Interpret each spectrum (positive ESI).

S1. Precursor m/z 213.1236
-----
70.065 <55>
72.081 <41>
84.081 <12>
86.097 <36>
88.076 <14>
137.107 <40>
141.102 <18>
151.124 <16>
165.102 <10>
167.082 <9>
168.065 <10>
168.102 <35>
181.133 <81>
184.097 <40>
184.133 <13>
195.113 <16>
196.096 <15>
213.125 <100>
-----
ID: Composition C10H17N2O3+; not identified further. Class: Carboxylic acids and derivatives. RT 62 s.
Peak formulas, by exact mass: 70.065 = C4H8N+ | 72.081 = C4H10N+ | 84.081 = C5H10N+ | 86.097 = C5H12N+ | 88.076 = C4H10NO+ | 137.107 = C8H13N2+ | 141.102 = C7H13N2O+ | 151.124 = C9H15N2+ | 165.102 = C9H13N2O+ | 167.082 = C8H11N2O2+ | 168.065 = C8H10NO3+ | 168.102 = C9H14NO2+ | 184.097 = C9H14NO3+ | 195.113 = C10H15N2O2+ | 196.096 = C10H14NO3+ | 213.125 = C10H17N2O3+ precursor

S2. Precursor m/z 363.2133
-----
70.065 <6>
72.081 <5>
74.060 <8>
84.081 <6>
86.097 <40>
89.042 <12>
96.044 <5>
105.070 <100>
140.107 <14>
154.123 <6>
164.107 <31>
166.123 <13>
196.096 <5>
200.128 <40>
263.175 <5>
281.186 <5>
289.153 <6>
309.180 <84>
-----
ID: Tentative composition C16H31N2O7+. A better scan would help confirm this. RT 56 s.
Peak formulas, by exact mass: 70.065 = C4H8N+ | 72.081 = C4H10N+ | 74.060 = C3H8NO+ | 84.081 = C5H10N+ | 86.097 = C5H12N+ | 96.044 = C5H6NO+ | 105.070 = C8H9+ | 140.107 = C8H14NO+ | 154.123 = C9H16NO+ | 164.107 = C10H14NO+ | 166.123 = C10H16NO+ | 196.096 = C10H14NO3+ | 200.128 = C10H18NO3+ | 263.175 = C15H23N2O2+ | 281.186 = C15H25N2O3+ | 309.180 = C16H25N2O4+

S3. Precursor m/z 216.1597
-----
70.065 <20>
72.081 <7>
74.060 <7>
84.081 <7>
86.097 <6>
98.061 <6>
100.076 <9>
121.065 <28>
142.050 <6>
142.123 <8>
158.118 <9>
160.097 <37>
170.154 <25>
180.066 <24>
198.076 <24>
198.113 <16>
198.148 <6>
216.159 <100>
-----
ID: C11H22NO3+; most likely C11H21NO3 as [M+H]+. No structure assigned. RT 51 s.
Peak formulas, by exact mass: 70.065 = C4H8N+ | 72.081 = C4H10N+ | 74.060 = C3H8NO+ | 84.081 = C5H10N+ | 86.097 = C5H12N+ | 98.061 = C5H8NO+ | 100.076 = C5H10NO+ | 121.065 = C8H9O+ | 142.123 = C8H16NO+ | 158.118 = C8H16NO2+ | 160.097 = C7H14NO3+ | 170.154 = C10H20NO+ | 198.148 = C11H20NO2+ | 216.159 = C11H22NO3+ precursor

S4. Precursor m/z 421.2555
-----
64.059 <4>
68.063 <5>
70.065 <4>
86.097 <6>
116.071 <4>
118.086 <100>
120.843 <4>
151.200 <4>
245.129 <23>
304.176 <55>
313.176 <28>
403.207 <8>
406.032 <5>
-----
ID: Small ions: 118.086 C5H12NO2+, 86.097 C5H12N+. No confident formula. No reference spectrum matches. RT 51 s.

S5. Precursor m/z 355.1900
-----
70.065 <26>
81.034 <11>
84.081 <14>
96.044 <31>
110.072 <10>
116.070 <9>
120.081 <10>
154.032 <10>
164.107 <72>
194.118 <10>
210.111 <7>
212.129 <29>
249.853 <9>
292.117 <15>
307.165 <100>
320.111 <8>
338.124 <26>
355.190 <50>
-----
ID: Small ions: 164.107 C10H14NO+, 120.081 C8H10N+, 116.070 C5H10NO2+, 96.044 C5H6NO+, 84.081 C5H10N+, 81.034 C5H5O+, 70.065 C4H8N+. No confident formula. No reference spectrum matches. RT 63 s.

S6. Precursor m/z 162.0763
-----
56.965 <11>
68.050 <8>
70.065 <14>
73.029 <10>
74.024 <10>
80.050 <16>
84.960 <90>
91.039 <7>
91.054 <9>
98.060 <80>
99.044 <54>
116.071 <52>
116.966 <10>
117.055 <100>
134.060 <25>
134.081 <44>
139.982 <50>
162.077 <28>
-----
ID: C6H12NO4+; most likely C6H11NO4 as [M+H]+. No structure assigned. RT 60 s.
Peak formulas, by exact mass: 68.050 = C4H6N+ | 70.065 = C4H8N+ | 73.029 = C3H5O2+ | 74.024 = C2H4NO2+ | 80.050 = C5H6N+ | 91.039 = C3H7O3+ | 98.060 = C5H8NO+ | 99.044 = C5H7O2+ | 116.071 = C5H10NO2+ | 117.055 = C5H9O3+ | 134.081 = C5H12NO3+ | 162.077 = C6H12NO4+ precursor
Candidates, with the chance of each: 2-Amino-3-methylpentanedioic acid, CC(CC(=O)O)C(N)C(=O)O as [M+H]+: 0.12 | CC(O)C(O)C(O)C(N)C(=O)O as [M+H-H2O]+ (in silico): 0.03 | not listed: 0.85

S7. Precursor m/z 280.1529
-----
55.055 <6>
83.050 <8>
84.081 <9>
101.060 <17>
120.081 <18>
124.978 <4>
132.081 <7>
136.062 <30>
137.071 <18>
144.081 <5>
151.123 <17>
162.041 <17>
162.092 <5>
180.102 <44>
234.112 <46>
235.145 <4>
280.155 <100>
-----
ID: Tentative composition C15H22NO4+. A better scan would help confirm this. RT 55 s.
Peak formulas, by exact mass: 55.055 = C4H7+ | 83.050 = C5H7O+ | 84.081 = C5H10N+ | 101.060 = C5H9O2+ | 120.081 = C8H10N+ | 132.081 = C9H10N+ | 144.081 = C10H10N+ | 162.092 = C10H12NO+ | 180.102 = C10H14NO2+ | 234.112 = C13H16NO3+ | 280.155 = C15H22NO4+ precursor

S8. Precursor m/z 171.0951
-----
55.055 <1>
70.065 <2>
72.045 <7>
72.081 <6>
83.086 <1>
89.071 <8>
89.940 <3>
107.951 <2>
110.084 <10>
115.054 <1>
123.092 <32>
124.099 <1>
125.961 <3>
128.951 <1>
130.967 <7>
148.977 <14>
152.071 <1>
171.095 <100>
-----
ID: Tentative composition C8H15N2S+. RT 57 s.
Peak formulas, by exact mass: 70.065 = C4H8N+ | 72.081 = C4H10N+ | 83.086 = C6H11+ | 123.092 = C7H11N2+ | 171.095 = C8H15N2S+ precursor

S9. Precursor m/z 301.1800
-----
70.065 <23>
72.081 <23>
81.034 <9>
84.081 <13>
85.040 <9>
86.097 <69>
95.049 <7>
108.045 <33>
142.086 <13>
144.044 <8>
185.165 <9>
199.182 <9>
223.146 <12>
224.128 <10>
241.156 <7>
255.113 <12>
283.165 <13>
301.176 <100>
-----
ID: Small ions: 108.045 C6H6NO+, 95.049 C6H7O+, 86.097 C5H12N+, 85.040 C3H5N2O+, 84.081 C5H10N+, 81.034 C5H5O+, 72.081 C4H10N+, 70.065 C4H8N+. No confident formula. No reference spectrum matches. RT 53 s.

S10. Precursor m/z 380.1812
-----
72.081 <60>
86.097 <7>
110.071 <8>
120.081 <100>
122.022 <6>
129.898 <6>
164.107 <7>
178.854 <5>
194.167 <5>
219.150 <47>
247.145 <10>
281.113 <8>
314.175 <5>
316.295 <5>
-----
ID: [M+H]+ of C18H25N3O6; a weak lead is Val-Phe-Asp, CC(C)C(N)C(=O)NC(Cc1ccccc1)C(=O)NC(CC(=O)O)C(=O)O or something close to it. RT 76 s.
Peak formulas, by exact mass: 72.081 = C4H10N+ | 86.097 = C5H12N+ | 110.071 = C5H8N3+ | 120.081 = C8H10N+ | 164.107 = C10H14NO+ | 219.150 = C13H19N2O+ | 247.145 = C14H19N2O2+ | 281.113 = C13H17N2O5+
Candidates for C18H25N3O6 [M+H]+, with the chance of each: Val-Phe-Asp, CC(C)C(N)C(=O)NC(Cc1ccccc1)C(=O)NC(CC(=O)O)C(=O)O: 0.62 | not listed: 0.38

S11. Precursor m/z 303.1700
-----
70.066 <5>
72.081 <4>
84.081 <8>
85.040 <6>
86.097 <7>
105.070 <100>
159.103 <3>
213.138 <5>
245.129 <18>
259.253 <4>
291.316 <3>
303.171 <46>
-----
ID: C17H23N2O3+; most likely C17H22N2O3 as [M+H]+. No structure assigned. RT 67 s.
Peak formulas, by exact mass: 70.066 = C4H8N+ | 72.081 = C4H10N+ | 84.081 = C5H10N+ | 85.040 = C3H5N2O+ | 86.097 = C5H12N+ | 105.070 = C8H9+ | 213.138 = C14H17N2+ | 245.129 = C14H17N2O2+ | 303.171 = C17H23N2O3+ precursor

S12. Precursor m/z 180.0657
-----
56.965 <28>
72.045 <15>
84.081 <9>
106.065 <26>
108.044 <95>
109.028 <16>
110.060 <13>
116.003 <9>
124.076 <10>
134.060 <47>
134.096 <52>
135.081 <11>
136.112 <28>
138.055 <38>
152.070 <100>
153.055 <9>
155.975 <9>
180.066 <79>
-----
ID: C9H10NO3+; most likely C9H9NO3 as [M+H]+. No structure assigned. RT 74 s.
Peak formulas, by exact mass: 72.045 = C3H6NO+ | 106.065 = C7H8N+ | 108.044 = C6H6NO+ | 109.028 = C6H5O2+ | 110.060 = C6H8NO+ | 124.076 = C7H10NO+ | 134.060 = C8H8NO+ | 138.055 = C7H8NO2+ | 152.070 = C8H10NO2+ | 153.055 = C8H9O3+ | 180.066 = C9H10NO3+ precursor

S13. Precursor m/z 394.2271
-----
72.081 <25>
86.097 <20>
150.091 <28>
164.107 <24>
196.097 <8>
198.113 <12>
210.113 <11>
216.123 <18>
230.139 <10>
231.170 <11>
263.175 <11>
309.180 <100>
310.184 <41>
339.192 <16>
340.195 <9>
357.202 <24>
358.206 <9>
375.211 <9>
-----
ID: Small ions: 164.107 C10H14NO+, 150.091 C9H12NO+, 86.097 C5H12N+, 72.081 C4H10N+. No confident formula. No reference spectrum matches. RT 51 s.

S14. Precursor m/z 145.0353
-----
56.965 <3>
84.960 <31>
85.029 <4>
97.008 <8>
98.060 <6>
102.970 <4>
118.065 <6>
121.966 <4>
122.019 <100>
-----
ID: No confident formula. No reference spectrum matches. RT 69 s.

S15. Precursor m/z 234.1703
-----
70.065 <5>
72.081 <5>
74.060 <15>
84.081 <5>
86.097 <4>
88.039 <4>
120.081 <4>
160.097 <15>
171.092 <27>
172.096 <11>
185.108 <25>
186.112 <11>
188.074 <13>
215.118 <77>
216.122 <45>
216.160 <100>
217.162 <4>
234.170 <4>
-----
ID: Tentative composition C11H24NO4+. RT 54 s.

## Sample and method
Organism or sample type: Mus musculus
MS platform: Q Exactive
Latitude and longitude as deposited: 42.06 N, 87.67 W
Treatment: MV
Time: necropsy
Strain: C57BL/6N
Sleep: sleep deprivation
Method: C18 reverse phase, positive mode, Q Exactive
Extract: methanol-water (1:1)
Material: stool
Project: ONR Primary - Stool
Tags: sleep, GNPS, ONR, Stool, Metabolomics
